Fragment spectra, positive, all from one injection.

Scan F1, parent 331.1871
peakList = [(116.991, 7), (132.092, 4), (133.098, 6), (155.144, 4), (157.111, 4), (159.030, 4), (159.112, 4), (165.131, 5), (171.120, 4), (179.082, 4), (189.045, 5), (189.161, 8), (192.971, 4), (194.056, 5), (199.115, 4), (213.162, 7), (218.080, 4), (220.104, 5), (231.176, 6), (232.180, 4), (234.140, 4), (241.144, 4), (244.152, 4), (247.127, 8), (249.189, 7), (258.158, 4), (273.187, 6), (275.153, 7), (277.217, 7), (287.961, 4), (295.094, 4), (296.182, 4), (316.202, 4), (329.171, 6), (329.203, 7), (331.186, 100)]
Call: Tentative composition C18H28NaO4+. This scan alone may not settle the call. Eluted at 307 s.

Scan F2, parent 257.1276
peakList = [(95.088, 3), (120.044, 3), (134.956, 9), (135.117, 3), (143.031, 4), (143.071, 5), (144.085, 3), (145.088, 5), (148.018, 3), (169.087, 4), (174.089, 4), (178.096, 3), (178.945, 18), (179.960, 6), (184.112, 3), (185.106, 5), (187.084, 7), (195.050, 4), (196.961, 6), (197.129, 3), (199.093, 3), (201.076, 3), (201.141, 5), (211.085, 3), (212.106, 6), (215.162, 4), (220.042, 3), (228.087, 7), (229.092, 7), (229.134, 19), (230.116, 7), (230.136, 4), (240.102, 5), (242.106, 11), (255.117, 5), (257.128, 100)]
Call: Tentative composition C15H17N2O2+. This scan alone may not settle the call. Eluted at 176 s.

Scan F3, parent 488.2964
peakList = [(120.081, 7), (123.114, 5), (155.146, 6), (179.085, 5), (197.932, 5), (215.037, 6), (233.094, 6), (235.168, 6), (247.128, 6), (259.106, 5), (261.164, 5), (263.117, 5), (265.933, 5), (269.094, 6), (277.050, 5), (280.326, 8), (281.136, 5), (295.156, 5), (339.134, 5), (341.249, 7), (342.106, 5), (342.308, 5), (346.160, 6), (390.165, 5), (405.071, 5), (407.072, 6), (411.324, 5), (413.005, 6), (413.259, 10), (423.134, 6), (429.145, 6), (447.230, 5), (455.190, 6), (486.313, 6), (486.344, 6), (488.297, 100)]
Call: Tentative composition C26H43NNaO6+. This scan alone may not settle the call. Eluted at 180 s.

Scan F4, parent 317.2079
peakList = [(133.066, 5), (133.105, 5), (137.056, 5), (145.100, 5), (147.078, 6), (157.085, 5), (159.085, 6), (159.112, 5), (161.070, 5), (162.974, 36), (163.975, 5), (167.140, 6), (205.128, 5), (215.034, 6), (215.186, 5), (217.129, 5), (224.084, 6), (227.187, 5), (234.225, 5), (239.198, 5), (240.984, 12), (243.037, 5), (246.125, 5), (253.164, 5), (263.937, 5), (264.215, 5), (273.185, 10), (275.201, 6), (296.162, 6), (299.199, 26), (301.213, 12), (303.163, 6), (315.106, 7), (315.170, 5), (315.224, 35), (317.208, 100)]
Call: Tentative composition C18H30NaO3+. This ion alone may not settle the call. Eluted at 276 s.

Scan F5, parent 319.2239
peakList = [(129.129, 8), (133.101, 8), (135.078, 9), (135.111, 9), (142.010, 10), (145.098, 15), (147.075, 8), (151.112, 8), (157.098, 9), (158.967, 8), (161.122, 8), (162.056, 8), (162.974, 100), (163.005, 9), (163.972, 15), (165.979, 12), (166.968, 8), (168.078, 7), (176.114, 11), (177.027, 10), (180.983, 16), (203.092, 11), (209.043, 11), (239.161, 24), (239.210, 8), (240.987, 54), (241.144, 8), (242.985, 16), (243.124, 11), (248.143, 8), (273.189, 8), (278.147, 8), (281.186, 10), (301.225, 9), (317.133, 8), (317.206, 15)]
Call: Tentative composition C20H31O3+. This scan alone may not settle the call. Some main peaks are unassigned, so the spectrum may be mixed. Eluted at 224 s.

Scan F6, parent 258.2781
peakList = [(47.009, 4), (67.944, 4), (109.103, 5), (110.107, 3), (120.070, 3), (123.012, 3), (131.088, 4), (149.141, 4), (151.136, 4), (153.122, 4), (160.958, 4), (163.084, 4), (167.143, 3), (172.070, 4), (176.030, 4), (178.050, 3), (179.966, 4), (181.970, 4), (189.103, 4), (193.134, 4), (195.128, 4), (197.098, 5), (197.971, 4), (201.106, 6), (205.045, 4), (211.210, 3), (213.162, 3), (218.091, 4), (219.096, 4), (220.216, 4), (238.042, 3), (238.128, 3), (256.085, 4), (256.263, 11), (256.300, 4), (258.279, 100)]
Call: Tentative composition C16H36NO+. This scan alone may not settle the call. Eluted at 316 s.

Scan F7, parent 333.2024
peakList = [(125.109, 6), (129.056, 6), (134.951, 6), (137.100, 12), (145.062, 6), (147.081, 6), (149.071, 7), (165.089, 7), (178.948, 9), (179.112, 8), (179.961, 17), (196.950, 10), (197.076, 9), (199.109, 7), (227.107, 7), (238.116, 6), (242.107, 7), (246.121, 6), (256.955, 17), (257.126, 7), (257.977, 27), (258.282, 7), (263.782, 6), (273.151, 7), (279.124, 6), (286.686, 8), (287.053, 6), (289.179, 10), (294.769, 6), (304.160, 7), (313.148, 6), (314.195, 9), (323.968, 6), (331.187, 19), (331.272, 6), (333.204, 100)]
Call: Tentative composition C18H30NaO4+. This ion alone may not settle the call. Eluted at 211 s.

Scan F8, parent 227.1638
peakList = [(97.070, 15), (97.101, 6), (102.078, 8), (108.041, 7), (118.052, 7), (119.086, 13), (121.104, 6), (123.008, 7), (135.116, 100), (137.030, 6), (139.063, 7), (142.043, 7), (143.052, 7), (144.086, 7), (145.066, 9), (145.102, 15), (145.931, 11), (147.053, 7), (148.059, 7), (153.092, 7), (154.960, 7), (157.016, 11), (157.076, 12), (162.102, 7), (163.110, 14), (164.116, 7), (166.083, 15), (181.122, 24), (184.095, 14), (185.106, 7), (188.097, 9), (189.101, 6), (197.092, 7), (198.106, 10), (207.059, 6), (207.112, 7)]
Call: Tentative composition C13H23O3+. Eluted at 367 s.
Assigned peaks: 181.122 = C11H17O2+ (C2H6O lost); 153.092 = C9H13O2+ (C4H10O lost); 145.102 = C11H13+ (C2H10O3 lost); 135.116 = C10H15+ (C3H8O3 lost); 119.086 = C9H11+; 97.101 = C7H13+
Chance of each structure for C13H22O3 [M+H]+: ethyl 5,5,7-trimethyl-1-oxaspiro[2.5]octane-2-carboxylate, CCOC(=O)C1OC12CC(C)CC(C)(C)C2 12%; CCC(=O)OC1CC(C(C)(C)O)CC=C1C 3%; ethyl 4,7,7-trimethyl-1-oxaspiro[2.5]octane-2-carboxylate, CCOC(=O)C1OC12CC(C)(C)CCC2C 3%; other 82%

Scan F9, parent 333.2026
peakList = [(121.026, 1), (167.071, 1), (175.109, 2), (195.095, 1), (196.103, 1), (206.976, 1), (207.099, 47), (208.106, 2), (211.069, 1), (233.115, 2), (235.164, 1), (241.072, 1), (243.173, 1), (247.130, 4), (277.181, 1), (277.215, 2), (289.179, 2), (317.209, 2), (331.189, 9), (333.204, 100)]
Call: Tentative composition C18H30NaO4+. This scan alone may not settle the call. Eluted at 347 s.
Assigned peaks: 333.204 = precursor; 233.115 = C12H18NaO3+; 175.109 = C10H16NaO+

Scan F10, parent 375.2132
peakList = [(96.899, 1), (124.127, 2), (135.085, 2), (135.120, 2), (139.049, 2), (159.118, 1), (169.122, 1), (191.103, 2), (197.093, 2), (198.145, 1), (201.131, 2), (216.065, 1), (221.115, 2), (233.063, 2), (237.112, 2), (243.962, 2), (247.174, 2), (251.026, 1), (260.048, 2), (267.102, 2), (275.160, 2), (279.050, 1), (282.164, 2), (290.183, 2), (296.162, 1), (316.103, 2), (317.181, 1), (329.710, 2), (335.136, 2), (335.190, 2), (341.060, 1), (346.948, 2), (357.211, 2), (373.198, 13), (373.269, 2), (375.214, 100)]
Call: Tentative composition C20H32NaO5+. This scan alone may not settle the call. Eluted at 321 s.

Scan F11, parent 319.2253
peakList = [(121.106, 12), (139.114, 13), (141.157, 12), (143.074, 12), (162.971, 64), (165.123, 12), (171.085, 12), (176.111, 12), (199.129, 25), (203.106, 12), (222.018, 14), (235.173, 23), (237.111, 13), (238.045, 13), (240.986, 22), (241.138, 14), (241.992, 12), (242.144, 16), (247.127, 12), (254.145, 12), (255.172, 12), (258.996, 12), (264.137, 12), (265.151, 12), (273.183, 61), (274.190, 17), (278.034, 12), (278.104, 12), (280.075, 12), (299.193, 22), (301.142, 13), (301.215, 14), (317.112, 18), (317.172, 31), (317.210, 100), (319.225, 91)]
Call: Tentative composition C20H31O3+. This scan alone may not settle the call. Some main peaks are unassigned, so the spectrum may be mixed. Eluted at 280 s.

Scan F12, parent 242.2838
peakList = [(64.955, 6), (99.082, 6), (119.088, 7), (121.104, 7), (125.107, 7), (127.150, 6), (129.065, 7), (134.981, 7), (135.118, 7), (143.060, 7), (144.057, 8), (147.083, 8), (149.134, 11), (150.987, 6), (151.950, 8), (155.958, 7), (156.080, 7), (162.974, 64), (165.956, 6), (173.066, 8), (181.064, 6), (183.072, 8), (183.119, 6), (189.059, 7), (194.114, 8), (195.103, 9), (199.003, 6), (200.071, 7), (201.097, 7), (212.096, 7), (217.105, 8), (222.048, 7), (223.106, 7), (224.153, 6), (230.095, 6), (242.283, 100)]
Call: Tentative composition C16H36N+. Eluted at 313 s.

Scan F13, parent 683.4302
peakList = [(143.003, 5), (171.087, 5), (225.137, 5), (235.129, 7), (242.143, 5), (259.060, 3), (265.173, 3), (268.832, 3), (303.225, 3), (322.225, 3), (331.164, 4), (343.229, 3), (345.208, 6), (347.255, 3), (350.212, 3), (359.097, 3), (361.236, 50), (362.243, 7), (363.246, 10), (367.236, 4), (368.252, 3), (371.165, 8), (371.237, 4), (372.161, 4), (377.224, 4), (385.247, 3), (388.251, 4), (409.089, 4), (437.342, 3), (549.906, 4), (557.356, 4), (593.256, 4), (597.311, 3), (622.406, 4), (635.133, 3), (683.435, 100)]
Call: Tentative composition C35H64NaO11+. This ion alone may not settle the call. Eluted at 369 s.
Assigned peaks: 683.435 = precursor; 385.247 = C17H37O9+; 345.208 = C21H29O4+; 343.229 = C22H31O3+; 235.129 = C12H20NaO3+

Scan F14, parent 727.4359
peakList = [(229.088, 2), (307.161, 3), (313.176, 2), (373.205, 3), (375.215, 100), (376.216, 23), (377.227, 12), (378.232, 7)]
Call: Tentative composition C40H64NaO10+. Eluted at 297 s.

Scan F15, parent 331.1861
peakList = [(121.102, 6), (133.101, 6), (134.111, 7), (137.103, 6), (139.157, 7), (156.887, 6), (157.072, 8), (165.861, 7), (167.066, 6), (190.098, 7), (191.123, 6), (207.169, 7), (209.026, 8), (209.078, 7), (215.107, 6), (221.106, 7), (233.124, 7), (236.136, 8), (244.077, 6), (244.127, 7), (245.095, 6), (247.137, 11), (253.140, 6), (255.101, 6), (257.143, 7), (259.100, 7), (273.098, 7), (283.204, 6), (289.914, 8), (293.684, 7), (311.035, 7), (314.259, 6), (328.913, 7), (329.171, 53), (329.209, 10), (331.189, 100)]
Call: Tentative composition C18H28NaO4+. This ion alone may not settle the call. Eluted at 241 s.

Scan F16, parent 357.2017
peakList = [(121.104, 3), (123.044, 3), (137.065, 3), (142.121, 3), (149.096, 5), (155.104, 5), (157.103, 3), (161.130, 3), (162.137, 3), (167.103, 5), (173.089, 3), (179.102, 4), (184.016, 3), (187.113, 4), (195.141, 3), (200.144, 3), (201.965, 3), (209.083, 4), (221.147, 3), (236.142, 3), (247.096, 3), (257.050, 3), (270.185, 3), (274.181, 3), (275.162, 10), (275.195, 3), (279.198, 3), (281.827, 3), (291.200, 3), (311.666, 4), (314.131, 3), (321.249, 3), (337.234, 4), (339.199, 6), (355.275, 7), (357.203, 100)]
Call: Tentative composition C20H30NaO4+. This scan alone may not settle the call. Eluted at 322 s.

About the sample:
Sample origin: Cyanobacteria
Acquired on: maXis
Preparation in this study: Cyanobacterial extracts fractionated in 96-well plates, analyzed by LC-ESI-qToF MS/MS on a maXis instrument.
Method: LC-ESI-qToF MS/MS, maXis
Data set: Cyanobacteria
Repository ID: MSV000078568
